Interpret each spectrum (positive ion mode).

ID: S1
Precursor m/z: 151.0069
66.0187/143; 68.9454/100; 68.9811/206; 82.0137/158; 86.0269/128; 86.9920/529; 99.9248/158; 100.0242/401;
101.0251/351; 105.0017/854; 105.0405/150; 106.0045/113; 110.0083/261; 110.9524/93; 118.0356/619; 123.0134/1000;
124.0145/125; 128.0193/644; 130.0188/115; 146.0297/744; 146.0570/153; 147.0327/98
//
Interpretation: Mass differences fit CO to 123.0134, CH2O2 to 105.0017, CH2O2 + H2O to 86.9920. Eluted at 1.0 min.

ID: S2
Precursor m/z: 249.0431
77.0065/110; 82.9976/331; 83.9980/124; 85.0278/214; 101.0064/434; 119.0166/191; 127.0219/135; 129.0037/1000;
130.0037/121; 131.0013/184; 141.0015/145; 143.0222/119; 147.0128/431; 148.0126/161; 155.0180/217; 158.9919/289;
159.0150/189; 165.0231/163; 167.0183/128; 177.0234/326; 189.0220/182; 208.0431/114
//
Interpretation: Mass differences fit C2H4O2 to 189.0220. Fragments with one fitting formula: 85.0278 C4H5O2+. Eluted at 1.2 min.

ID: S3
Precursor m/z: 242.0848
45.0323/290 "C2H5O+"; 57.0338/193 "C3H5O+"; 57.0440/222; 69.0329/115 "C4H5O+"; 72.0173/94; 73.0289/140 "C3H5O2+"; 84.8896/109; 89.0238/228 "C3H5O3+";
101.0216/283; 115.0378/94 "C5H7O3+"; 116.0210/107; 129.0170/1000 "C5H5O4+"; 133.0480/411 "C5H9O4+"; 143.0349/476; 144.0376/150; 147.0270/201;
157.0129/234 "C6H5O5+"; 158.0222/109; 161.0415/248; 189.0371/523; 190.0418/175; 204.8757/86
//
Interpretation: Tentative composition C7H16NO8+. This scan alone may not settle the call. Eluted at 1.3 min.

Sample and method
Acquired on: Bruker Daltonics maXis series
Sample: method: diluted 1:10 injection, positive mode; run type: pooled QC
Data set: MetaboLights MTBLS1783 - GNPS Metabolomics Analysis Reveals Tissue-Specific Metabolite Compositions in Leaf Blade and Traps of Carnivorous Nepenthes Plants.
